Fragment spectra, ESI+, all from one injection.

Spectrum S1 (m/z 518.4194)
(95.086,18%) C7H11+, (100.112,100%) C6H14N+, (101.115,26%), (109.101,28%) C8H13+, (111.117,8%) C8H15+,
(121.101,7%) C9H13+, (123.080,8%) C8H11O+, (123.117,9%) C9H15+, (151.148,11%) C11H19+, (447.291,8%)
ID: Ion formula probably C32H56NO4+. A better scan would help confirm this. Eluted at 76.8 min.

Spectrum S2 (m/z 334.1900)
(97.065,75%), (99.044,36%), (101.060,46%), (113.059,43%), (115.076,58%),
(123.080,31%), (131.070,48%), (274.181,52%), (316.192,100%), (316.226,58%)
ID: Low-mass fragments fit 115.076 C6H11O2+, 101.060 C5H9O2+, 99.044 C5H7O2+, 97.065 C6H9O+. Eluted at 77.4 min.

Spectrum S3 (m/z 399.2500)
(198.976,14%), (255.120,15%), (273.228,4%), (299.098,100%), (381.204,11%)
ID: The ion is C18H40O7P+. A better scan would help confirm this. Some main peaks are unassigned, so the spectrum may be mixed. Eluted at 76.4 min.

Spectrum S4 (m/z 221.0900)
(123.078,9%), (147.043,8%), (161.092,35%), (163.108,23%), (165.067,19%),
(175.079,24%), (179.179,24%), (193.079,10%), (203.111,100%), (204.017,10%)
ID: Unassigned. Eluted at 76.4 min.

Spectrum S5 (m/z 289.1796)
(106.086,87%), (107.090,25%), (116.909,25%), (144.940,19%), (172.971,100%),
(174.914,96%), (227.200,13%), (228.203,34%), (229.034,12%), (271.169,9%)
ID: Ion formula probably C18H25O3+. A better scan would help confirm this. Some main peaks are unassigned, so the spectrum may be mixed. Eluted at 76.5 min.

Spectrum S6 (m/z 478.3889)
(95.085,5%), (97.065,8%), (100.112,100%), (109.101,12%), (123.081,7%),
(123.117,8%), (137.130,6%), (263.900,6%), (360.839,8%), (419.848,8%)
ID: Candidate ion formulas, none certain: C29H52NO4+, score 0.81. Top candidate: [M+H]+ of C29H51NO4. Under C29H52NO4+: fragment formulas: 123.117 C9H15+, 123.081 C8H11O+, 109.101 C8H13+, 100.112 C6H14N+, 97.065 C6H9O+, 95.085 C7H11+. Eluted at 76.7 min.

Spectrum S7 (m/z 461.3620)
(100.112,11%), (101.115,4%), (149.023,100%) C8H5O3+, (387.172,6%), (461.365,6%) precursor
ID: C29H49O4+; most likely C29H48O4 as [M+H]+. No structure assigned. Class: Benzene and substituted derivatives. Eluted at 77.2 min.
Chance of each structure for C29H48O4 [M+H]+: 16% 1-O-decyl 2-O-undecyl benzene-1,2-dicarboxylate, CCCCCCCCCCCOC(=O)c1ccccc1C(=O)OCCCCCCCCCC; 10% 2-henicosoxycarbonylbenzoic acid, CCCCCCCCCCCCCCCCCCCCCOC(=O)c1ccccc1C(=O)O; 3% 2-O-heptan-2-yl 1-O-tetradecyl benzene-1,2-dicarboxylate, CCCCCCCCCCCCCCOC(=O)c1ccccc1C(=O)OC(C)CCCCC; 71% not listed

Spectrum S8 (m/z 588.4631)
(97.065,5%) C6H9O+, (100.112,100%) C6H14N+, (109.101,6%) C8H13+, (123.080,6%) C8H11O+, (123.118,5%),
(137.132,5%) C10H17+, (270.250,4%), (355.218,4%), (500.811,4%), (570.527,8%)
ID: Ion formula probably C36H62NO5+. A better scan would help confirm this. Eluted at 77.1 min.

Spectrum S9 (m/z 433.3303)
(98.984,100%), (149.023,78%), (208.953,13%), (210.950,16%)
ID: Ion formula probably C27H45O4+. Some main peaks are unassigned, so the spectrum may be mixed. Eluted at 76.8 min.

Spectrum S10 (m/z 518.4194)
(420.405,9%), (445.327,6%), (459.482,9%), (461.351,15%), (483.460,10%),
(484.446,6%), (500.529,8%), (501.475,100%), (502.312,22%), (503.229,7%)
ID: Ion formula probably C32H56NO4+. Some main peaks are unassigned, so the spectrum may be mixed. Eluted at 76.9 min.

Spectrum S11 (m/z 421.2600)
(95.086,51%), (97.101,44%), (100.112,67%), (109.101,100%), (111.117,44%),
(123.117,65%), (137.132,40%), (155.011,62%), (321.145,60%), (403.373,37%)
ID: Low-mass fragments fit 137.132 C10H17+, 123.117 C9H15+, 111.117 C8H15+, 109.101 C8H13+, 100.112 C6H14N+, 97.101 C7H13+, 95.086 C7H11+. Eluted at 77.7 min.

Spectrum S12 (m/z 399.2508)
(98.984,19%) H4O4P+, (100.112,8%), (101.060,10%) C5H9O2+, (101.096,18%) C6H13O+, (111.044,19%) C6H7O2+,
(125.000,10%) C2H6O4P+, (129.054,13%) C6H9O3+, (143.010,25%) C2H8O5P+, (199.073,100%) C6H16O5P+, (299.162,12%) C12H28O6P+
ID: Likely Tri(butoxyethyl)phosphate, CCCCOCCOP(=O)(OCCOCCCC)OCCOCCCC or a close isomer (C18H39O7P, [M+H]+). Class: Organic phosphoric acids and derivatives. Eluted at 77.7 min.
Chance of each structure for C18H39O7P [M+H]+: 40% Tri(butoxyethyl)phosphate, CCCCOCCOP(=O)(OCCOCCCC)OCCOCCCC; 60% not listed

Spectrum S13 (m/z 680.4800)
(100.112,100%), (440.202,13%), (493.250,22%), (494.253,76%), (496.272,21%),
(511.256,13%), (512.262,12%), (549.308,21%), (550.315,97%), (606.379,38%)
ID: Low-mass fragments fit 100.112 C6H14N+. Eluted at 77.2 min.

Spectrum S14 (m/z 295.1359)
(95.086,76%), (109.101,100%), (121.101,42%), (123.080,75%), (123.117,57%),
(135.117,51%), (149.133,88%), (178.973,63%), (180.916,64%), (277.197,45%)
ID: Low-mass fragments fit 149.133 C11H17+, 135.117 C10H15+, 123.117 C9H15+, 123.080 C8H11O+, 121.101 C9H13+, 109.101 C8H13+, 95.086 C7H11+. Eluted at 76.3 min.

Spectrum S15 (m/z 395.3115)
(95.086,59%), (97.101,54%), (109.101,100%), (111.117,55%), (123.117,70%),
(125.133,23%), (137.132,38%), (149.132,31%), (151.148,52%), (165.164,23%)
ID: Low-mass fragments fit 165.164 C12H21+, 151.148 C11H19+, 149.132 C11H17+, 137.132 C10H17+, 125.133 C9H17+, 123.117 C9H15+, 111.117 C8H15+, 109.101 C8H13+, 97.101 C7H13+, 95.086 C7H11+. Eluted at 76.7 min.

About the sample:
Sample origin: Mus musculus
MS platform: LTQ Orbitrap Velos
Study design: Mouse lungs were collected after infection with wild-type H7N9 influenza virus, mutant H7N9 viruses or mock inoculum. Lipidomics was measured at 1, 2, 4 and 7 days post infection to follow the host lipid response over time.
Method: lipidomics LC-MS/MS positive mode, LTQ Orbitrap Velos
Material: lung
Time: 1 days
Data set: Mouse lung lipidome response to a wild type infectious clone of H7N9 Influenza virus and mutants
Tags: omics, lipidomics, H7N9
